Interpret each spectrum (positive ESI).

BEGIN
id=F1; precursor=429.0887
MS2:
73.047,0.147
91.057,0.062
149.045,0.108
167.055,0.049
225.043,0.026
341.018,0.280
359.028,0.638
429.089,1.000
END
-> Likely siloxane background ion. The spectrum may be mixed. tR 401 s. Collision energy 21.

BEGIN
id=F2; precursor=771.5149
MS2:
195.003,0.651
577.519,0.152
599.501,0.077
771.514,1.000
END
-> C40H77NaO10P+; most likely C40H77O10P as [M+Na]+. No structure assigned. Likely class: Glycerophospholipids. tR 403 s. Collision energy 21.
Fragment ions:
771.514 = precursor
599.501 = C37H68NaO4+
577.519 = C37H69O4+
195.003 = C3H9NaO6P+

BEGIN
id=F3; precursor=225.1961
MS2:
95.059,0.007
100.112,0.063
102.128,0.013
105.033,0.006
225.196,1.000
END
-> C13H25N2O+; most likely C13H24N2O as [M+H]+. No structure assigned. tR 403 s. Collision energy 21.
Structure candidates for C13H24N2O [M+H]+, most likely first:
Dicyclohexylurea, O=C(NC1CCCCC1)NC1CCCCC1 (36%)
none of these (64%)
Fragment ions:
225.196 = precursor
105.033 = C7H5O+
102.128 = C6H16N+
100.112 = C6H14N+

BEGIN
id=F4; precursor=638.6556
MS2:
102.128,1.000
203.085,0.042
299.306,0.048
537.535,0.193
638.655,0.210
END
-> Tentative formulas, best first: C40H84N3O2+, score 0.65. If C40H84N3O2+: fragments: 537.535 C34H69N2O2+, 299.306 C18H39N2O+, 102.128 C6H16N+. tR 405 s. Collision energy 21.

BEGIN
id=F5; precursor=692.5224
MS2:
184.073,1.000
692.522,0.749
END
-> C37H75NO8P+; most likely C37H74NO8P as [M+H]+. No structure assigned. Likely class: Glycerophospholipids. tR 406 s. Collision energy 21.
Fragment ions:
692.522 = precursor
184.073 = C5H15NO4P+

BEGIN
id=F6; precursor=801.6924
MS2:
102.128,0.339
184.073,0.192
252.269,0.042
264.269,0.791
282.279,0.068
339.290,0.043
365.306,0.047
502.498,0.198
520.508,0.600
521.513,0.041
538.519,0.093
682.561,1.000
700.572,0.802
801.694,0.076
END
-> Ion formula probably C46H93N2O8+. tR 407 s. Collision energy 21.
Fragment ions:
801.694 = precursor
700.572 = C40H78NO8+
538.519 = C34H68NO3+
520.508 = C34H66NO2+
365.306 = C23H41O3+
339.290 = C21H39O3+
282.279 = C18H36NO+
264.269 = C18H34N+
252.269 = C17H34N+
184.073 = C9H12O4+•
102.128 = C6H16N+

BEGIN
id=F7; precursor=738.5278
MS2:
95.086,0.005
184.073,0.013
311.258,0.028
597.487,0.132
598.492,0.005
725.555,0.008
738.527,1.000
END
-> Likely the lipid HexCer 34:1;O2 (C40H77NO8, [M+K]+). Another ion of the same compound would help confirm this. tR 407 s. Collision energy 21.
Fragment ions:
738.527 = precursor
597.487 = C39H65O4+
311.258 = C19H35O3+
184.073 = C7H15KNO2+
95.086 = C7H11+

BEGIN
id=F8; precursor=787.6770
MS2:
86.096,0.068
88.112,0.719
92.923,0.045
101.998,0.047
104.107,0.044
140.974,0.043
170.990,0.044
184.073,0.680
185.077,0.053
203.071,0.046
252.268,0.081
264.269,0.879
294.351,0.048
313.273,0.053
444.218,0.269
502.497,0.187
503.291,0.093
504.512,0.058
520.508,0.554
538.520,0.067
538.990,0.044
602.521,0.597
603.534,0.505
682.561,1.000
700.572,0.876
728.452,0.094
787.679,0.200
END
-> Unknown. tR 408 s. Collision energy 21.

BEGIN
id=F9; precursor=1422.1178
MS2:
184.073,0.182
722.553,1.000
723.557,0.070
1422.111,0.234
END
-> Ion formula probably C80H154N2NaO16+. Another ion of the same compound would help confirm this. Much of the strong signal is not assigned to this ion. tR 408 s. Collision energy 21.

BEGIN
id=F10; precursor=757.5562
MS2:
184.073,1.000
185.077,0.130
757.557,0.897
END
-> Likely the lipid PC 34:3 (C42H78NO8P, [M+H]+). The selected precursor is its M+1 isotope peak. tR 410 s. Collision energy 21.

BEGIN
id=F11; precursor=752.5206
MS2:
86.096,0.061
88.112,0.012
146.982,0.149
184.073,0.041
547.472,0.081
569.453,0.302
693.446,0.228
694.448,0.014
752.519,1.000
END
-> C40H76NNaO8P+; most likely C40H76NO8P as [M+Na]+. No structure assigned. Likely class: Glycerophospholipids. tR 410 s. Collision energy 21.
Fragment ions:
752.519 = precursor
693.446 = C37H67NaO8P+
547.472 = C35H63O4+
146.982 = C2H5NaO4P+
88.112 = C5H14N+
86.096 = C5H12N+

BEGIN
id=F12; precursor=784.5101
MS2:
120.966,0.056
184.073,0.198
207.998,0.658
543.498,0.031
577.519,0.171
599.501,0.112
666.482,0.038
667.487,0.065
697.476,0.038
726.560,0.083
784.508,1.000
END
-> C40H76NNaO10P+; most likely C40H76NO10P as [M+Na]+. No structure assigned. Likely class: Glycerophospholipids. tR 410 s. Collision energy 21.
Fragment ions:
784.508 = precursor
697.476 = C37H71NaO8P+
666.482 = C36H70NNaO6P+
599.501 = C37H68NaO4+
577.519 = C37H69O4+
543.498 = C33H67O5+
207.998 = C3H8NNaO6P+

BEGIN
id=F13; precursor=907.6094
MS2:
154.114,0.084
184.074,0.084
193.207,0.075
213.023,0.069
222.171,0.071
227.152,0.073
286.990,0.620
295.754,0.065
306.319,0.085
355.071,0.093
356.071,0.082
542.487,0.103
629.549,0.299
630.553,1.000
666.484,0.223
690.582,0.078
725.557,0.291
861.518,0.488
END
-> Ion formula probably C47H89NO13P+. The selected precursor is its M+1 isotope peak. tR 411 s. Collision energy 21.

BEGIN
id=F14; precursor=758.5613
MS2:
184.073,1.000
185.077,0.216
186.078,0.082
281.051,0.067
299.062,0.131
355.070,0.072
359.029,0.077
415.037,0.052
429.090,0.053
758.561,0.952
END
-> A weak lead: PC 34:3, C42H78NO8P, [M+H]+. The selected precursor is its M+2 isotope peak. tR 412 s. Collision energy 21.

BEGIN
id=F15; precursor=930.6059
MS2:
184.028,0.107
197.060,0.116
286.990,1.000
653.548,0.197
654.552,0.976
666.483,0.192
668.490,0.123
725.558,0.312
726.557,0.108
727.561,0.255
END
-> Ion formula probably C49H89NO13P+. A better scan would help confirm this. tR 412 s. Collision energy 21.
Fragment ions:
727.561 = C42H80O7P+
726.557 = C42H79O7P+•
286.990 = C9H5NO10+•
197.060 = C13H9O2+
184.028 = C8H9O3P+•

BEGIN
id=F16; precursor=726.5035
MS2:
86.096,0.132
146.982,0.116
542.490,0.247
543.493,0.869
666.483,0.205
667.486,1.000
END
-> Ion formula probably C38H74NNaO8P+. Likely class: Glycerophospholipids. The spectrum may be mixed. tR 412 s. Collision energy 21.
Fragment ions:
666.483 = C36H70NNaO6P+
542.490 = C34H65NNaO2+
146.982 = C2H5NaO4P+
86.096 = C5H12N+

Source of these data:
Species: Homo sapiens; human cytomegalovirus
MS platform: Thermo Orbitrap Exploris 240
Run details: time: 72 hours post infection; method: positive mode, reversed phase C18; treatment: HCMV infection with vehicle (water); material: cultured primary fibroblast cells; strain: primary human foreskin fibroblasts (HFF); sample source: Primary human fibroblast cells (HFF)
Dataset: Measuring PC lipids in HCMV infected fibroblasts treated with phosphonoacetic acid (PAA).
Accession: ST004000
